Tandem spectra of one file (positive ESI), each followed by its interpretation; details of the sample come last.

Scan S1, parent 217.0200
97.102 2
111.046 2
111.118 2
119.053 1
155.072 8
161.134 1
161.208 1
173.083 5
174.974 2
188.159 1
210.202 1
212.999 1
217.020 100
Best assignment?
Not annotated. Observed at 1949 s.

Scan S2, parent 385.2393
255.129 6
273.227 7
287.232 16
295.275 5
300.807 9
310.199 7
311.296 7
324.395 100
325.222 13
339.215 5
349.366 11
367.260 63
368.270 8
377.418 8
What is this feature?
Tentative composition C22H34NaO4+. Another ion of the same compound would help confirm this. Observed at 1967 s.

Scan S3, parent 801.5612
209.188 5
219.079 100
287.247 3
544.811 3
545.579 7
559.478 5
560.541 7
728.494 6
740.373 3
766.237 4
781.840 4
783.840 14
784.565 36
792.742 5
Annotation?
C48H73N4O6+; most likely C48H69N3O6 as [M+NH4]+. No structure assigned. Another ion of the same compound would help confirm this. Confidence 0.73. Observed at 1971 s.
Fragment ions: 219.079 C11H11N2O3+; 728.494 C46H66NO6+ (loss of C2H7N3)

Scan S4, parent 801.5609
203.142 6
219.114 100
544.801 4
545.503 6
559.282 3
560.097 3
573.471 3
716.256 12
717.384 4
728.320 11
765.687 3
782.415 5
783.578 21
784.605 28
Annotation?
C48H73N4O6+; most likely C48H69N3O6 as [M+NH4]+. No structure assigned. Class: Benzene and substituted derivatives. Another ion of the same compound would help confirm this. Confidence 0.74. Observed at 2107 s.
Fragment ions: 203.142 C9H19N2O3+; 219.114 C12H15N2O2+

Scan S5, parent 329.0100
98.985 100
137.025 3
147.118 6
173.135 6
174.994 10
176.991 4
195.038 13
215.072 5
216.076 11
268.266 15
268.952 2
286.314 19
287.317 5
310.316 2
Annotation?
No annotation. Observed at 2118 s.

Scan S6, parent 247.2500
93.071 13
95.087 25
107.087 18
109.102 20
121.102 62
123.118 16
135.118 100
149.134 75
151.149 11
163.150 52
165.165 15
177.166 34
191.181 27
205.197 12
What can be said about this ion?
No annotation. Observed at 2133 s.

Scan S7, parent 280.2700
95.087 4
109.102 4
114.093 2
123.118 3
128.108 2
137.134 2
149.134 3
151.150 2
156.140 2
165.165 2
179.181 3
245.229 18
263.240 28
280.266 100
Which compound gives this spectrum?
Unassigned. Observed at 2184 s.

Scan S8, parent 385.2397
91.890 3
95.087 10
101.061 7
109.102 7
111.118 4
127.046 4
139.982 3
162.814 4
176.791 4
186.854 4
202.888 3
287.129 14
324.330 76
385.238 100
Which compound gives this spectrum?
Tentative composition C22H34NaO4+. Observed at 2188 s.

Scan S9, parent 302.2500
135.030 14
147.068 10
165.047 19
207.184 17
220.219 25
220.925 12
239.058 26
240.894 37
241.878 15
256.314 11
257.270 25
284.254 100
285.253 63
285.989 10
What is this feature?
Tentative composition C20H32NO+. Some main peaks are unassigned, so the spectrum may be mixed. Observed at 2281 s.

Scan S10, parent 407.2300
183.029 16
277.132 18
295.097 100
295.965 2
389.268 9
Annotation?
Composition C20H39O4S2+; not identified further. This scan alone may not settle the call. Some main peaks are unassigned, so the spectrum may be mixed. Observed at 2296 s.

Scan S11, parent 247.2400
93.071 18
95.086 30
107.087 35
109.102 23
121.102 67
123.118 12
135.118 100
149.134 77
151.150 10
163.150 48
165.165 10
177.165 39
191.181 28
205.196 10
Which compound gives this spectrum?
Ranked ion formulas (unconfirmed): C13H31N2O2+ (score 0.24, explains 62%). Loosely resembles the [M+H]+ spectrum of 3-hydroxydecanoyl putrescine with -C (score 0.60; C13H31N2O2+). Observed at 2300 s.

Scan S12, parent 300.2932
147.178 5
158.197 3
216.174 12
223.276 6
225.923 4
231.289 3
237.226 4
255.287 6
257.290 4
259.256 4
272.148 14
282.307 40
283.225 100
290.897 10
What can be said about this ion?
Tentative composition C18H38NO2+. Some main peaks are unassigned, so the spectrum may be mixed. Observed at 2301 s.

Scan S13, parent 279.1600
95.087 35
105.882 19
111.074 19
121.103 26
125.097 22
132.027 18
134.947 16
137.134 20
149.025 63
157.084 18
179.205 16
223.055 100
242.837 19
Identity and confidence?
Low-mass fragments fit 137.134 C10H17+, 121.103 C9H13+, 95.087 C7H11+. Observed at 2344 s.

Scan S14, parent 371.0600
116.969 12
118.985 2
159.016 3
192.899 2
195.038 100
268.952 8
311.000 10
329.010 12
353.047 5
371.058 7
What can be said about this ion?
Reads as metal adduct ion. Confidence 0.78. Observed at 2383 s.

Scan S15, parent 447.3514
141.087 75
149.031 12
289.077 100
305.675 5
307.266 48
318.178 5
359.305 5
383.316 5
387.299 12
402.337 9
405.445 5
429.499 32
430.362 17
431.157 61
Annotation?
Tentative composition C28H47O4+. Some main peaks are unassigned, so the spectrum may be mixed. Observed at 2388 s.

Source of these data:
Organism or sample type: Mus musculus
Acquired on: LTQ Orbitrap Velos
Study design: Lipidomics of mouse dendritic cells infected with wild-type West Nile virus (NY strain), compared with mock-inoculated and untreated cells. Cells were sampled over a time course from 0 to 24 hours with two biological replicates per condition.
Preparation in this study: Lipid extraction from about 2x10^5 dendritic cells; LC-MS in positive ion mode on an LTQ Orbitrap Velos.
Material: dendritic cells
Method: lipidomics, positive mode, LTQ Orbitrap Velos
Time: 4 h
Treatment: West Nile virus wild type (WNV-NY)
Title: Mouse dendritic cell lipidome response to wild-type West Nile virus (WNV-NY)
